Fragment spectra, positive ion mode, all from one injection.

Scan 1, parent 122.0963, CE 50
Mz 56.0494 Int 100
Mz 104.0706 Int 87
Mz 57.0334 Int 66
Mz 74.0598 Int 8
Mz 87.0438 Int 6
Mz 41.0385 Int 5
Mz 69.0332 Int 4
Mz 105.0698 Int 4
Ion formula C8H12N+; adduct and structure open. The spectrum may be mixed. Retention time: 7.1 min.

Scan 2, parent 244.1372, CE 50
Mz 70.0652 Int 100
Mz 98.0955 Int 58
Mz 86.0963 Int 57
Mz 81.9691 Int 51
Ion formula C11H19N2O4+; adduct and structure open. What was isolated is the M+1 isotope of that ion. Estimated probability 0.97. The spectrum may be mixed. Retention time: 7.1 min.

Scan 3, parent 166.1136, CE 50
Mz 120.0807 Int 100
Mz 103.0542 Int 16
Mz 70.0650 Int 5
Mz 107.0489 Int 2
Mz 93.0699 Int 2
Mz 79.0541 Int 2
Unassigned. The spectrum may be mixed. Retention time: 7.2 min.

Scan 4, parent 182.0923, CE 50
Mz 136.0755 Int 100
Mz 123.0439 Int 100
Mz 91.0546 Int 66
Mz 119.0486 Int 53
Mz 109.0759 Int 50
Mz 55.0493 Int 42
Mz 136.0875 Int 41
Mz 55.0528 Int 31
Likely formula C8H11N3O2 ([M+H]+, ion C8H12N3O2+). Estimated probability 0.77. The spectrum may be mixed. Retention time: 7.2 min.
Peaks:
  91.0546 C7H7+ (loss of CH5N3O2)
  109.0759 C6H9N2+ (loss of C2H3NO2)
  123.0439 C7H7O2+ (loss of CH5N3)
  136.0875 C7H10N3+ (loss of CH2O2)

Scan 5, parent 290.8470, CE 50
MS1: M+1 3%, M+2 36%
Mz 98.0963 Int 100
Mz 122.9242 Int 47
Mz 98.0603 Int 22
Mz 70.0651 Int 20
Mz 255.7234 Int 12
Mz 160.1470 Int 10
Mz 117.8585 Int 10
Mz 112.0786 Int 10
Small ions: 70.0651 C4H8N+. Possible markers: 70.0651 (proline immonium). Retention time: 7.4 min.

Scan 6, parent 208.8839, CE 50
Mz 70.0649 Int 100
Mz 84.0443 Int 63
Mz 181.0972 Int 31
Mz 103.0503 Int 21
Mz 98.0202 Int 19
No confident match or formula. The spectrum may be mixed. Retention time: 7.5 min.

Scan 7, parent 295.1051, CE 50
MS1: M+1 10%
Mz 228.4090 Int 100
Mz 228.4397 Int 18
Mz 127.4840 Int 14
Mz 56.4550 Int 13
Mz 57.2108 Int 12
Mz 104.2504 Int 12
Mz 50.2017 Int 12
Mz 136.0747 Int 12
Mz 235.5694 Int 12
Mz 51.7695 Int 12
Ion formula C12H20KN2O4+; adduct and structure open. This ion alone may not settle the call. Much of the strong signal is not assigned to this ion. Retention time: 7.5 min.

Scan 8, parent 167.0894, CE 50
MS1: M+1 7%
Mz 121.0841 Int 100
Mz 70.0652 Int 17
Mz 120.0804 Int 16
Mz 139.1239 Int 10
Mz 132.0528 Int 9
Ion formula C9H12NO2+; adduct and structure open. What was isolated is the M+1 isotope of that ion. Retention time: 7.7 min.

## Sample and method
MS platform: Thermo Orbitrap Exploris 240
Run type: blank
This injection: material: Bacterial cells
Data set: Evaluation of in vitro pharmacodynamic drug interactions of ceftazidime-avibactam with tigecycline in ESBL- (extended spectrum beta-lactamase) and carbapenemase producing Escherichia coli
